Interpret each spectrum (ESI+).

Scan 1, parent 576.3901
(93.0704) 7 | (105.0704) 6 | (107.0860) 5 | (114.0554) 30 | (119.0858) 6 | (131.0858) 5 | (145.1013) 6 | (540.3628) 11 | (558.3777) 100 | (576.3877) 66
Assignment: By mass alone: 145.1013 C11H13+, 131.0858 C10H11+, 119.0858 C9H11+, 114.0554 C5H8NO2+, 105.0704 C8H9+, 93.0704 C7H9+. No confident formula. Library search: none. Retention 7.0 min.

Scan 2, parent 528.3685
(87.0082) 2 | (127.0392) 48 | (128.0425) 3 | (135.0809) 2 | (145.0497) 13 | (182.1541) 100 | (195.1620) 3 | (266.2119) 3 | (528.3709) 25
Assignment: Ranked ion formulas (unconfirmed): C32H50NO5+ (83% of fragment height). If C32H50NO5+: main product ions: 182.1541 C11H20NO+, 145.0497 C6H9O4+, 127.0392 C6H7O3+. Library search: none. Retention 7.5 min.

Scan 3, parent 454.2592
(95.0497) 15 "C6H7O+" | (124.0760) 21 "C7H10NO+" | (145.1012) 11 "C11H13+" | (359.1852) 11 | (373.2027) 9 "C22H29O5+ (C5H7N lost)" | (401.1960) 13 | (405.1992) 9 | (419.1653) 9 | (419.2130) 17 | (454.2589) 100 "precursor"
Assignment: Best ion formula, uncertain: C27H36NO5+. Retention 7.5 min.

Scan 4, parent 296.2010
(91.0548) 41 "C7H7+" | (95.0861) 43 "C7H11+" | (96.0812) 68 "C6H10N+" | (105.0703) 52 "C8H9+" | (145.1012) 45 "C11H13+" | (157.1014) 49 "C12H13+" | (233.1538) 42 | (261.1483) 76 | (279.1593) 94 | (296.1978) 100
Assignment: Best ion formula, uncertain: C20H26NO+. This ion alone may not settle the call. Retention 7.7 min.

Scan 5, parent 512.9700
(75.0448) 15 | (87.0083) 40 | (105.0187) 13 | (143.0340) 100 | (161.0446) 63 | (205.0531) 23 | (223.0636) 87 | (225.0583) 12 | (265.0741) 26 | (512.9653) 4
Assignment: By mass alone: 105.0187 C3H5O4+, 87.0083 C3H3O3+, 75.0448 C3H7O2+. No confident formula. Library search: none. Retention 7.0 min.

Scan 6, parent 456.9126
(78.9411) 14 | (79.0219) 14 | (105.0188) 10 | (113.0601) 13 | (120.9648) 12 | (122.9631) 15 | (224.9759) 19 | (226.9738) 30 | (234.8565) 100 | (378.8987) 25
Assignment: Likely inorganic or metal-containing ion. Retention 7.0 min.

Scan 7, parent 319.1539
(199.1118) 30 "C14H15O+" | (213.1275) 45 "C15H17O+" | (241.1220) 63 | (255.1380) 69 "C17H19O2+ (CH2O2 + H2O lost)" | (259.1323) 38 | (273.1492) 34 "C17H21O3+ (CH2O2 lost)" | (283.1333) 30 "C18H19O3+ (2 H2O lost)" | (301.1438) 100 "C18H21O4+ (H2O lost)" | (301.1801) 32 | (319.1551) 85 "precursor"
Assignment: C18H23O5+; most likely C18H22O5 as [M+H]+. No structure assigned. Retention 7.0 min.

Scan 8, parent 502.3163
(81.0706) 6 "C6H9+" | (93.0706) 9 "C7H9+" | (95.0498) 6 "C6H7O+" | (95.0863) 6 "C7H11+" | (107.0861) 7 "C8H11+" | (110.0969) 50 "C7H12N+" | (124.1121) 8 "C8H14N+" | (149.0966) 6 "C10H13O+" | (484.3051) 19 | (502.3188) 100 "precursor"
Assignment: C29H44NO6+; most likely C29H43NO6 as [M+H]+. No structure assigned. Retention 7.4 min.

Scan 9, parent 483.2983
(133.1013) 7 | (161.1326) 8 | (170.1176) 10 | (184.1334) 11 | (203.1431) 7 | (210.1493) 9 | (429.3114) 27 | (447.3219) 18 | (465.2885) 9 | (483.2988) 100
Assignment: Precursor loses H2O to 465.2885, HCl to 447.3219. By mass alone: 161.1326 C12H17+. Ranked ion formulas (unconfirmed): C26H44ClN2O4+ (97% of fragment height). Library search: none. Retention 7.9 min.

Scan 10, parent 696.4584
(98.0968) 8 "C6H12N+" | (119.0860) 5 "C9H11+" | (148.0759) 7 "C9H10NO+" | (244.2064) 8 "C17H26N+" | (409.2830) 6 | (427.2956) 14 "C26H39N2O3+" | (642.4227) 10 | (660.4381) 52 "C40H58N3O5+ (2 H2O lost)" | (678.4484) 100 "C40H60N3O6+ (H2O lost)" | (696.4592) 85 "precursor"
Assignment: C40H62N3O7+; most likely C40H61N3O7 as [M+H]+. No structure assigned. Retention 7.2 min.

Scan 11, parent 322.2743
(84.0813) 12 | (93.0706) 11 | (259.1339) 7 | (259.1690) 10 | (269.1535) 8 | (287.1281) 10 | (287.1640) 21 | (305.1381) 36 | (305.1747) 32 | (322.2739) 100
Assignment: Best ion formula, uncertain: C20H36NO2+. This spectrum alone may not be enough to confirm it. Retention 7.3 min.

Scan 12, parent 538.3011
(95.0498) 5 "C6H7O+" | (119.0861) 5 "C9H11+" | (121.1016) 4 "C9H13+" | (140.1069) 7 "C8H14NO+" | (166.1228) 36 "C10H16NO+" | (286.1805) 4 "C18H24NO2+" | (304.1905) 17 | (322.2013) 30 "C18H28NO4+" | (503.2282) 5 | (506.2753) 100 "C27H40NO8+ (CH4O lost)"
Assignment: C28H44NO9+; most likely C28H43NO9 as [M+H]+. No structure assigned. Retention 6.9 min.

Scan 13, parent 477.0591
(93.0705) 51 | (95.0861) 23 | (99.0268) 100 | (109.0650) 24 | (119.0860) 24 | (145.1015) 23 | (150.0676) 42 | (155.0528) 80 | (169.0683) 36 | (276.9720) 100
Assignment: By mass alone: 145.1015 C11H13+, 119.0860 C9H11+, 109.0650 C7H9O+, 95.0861 C7H11+, 93.0705 C7H9+. No confident formula. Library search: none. Retention 7.7 min.

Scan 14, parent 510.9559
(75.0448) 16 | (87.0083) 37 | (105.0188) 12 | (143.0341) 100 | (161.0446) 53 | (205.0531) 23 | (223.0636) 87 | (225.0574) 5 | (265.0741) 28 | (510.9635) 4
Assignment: By mass alone: 105.0188 C3H5O4+, 87.0083 C3H3O3+, 75.0448 C3H7O2+. No confident formula. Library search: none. Retention 7.0 min.

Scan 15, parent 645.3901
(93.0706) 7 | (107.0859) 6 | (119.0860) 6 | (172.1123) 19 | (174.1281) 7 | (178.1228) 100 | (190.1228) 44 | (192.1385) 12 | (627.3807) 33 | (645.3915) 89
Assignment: Precursor loses H2O to 627.3807. Ranked ion formulas (unconfirmed): C39H53N2O6+ (100% of fragment height). Top candidate: [M+H]+ of C39H52N2O6. If C39H53N2O6+: fragments: 627.3807 C39H51N2O5+, 192.1385 C12H18NO+, 190.1228 C12H16NO+, 178.1228 C11H16NO+, 174.1281 C12H16N+, 172.1123 C12H14N+, 119.0860 C9H11+, 107.0859 C8H11+, 93.0706 C7H9+. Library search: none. Retention 7.3 min.

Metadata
Source given for the study: environmental samples
Acquired on: Q Exactive
Extract: solid-phase extraction, PPL cartridge
Setting: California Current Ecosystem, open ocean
Material: seawater dissolved organic matter
Study: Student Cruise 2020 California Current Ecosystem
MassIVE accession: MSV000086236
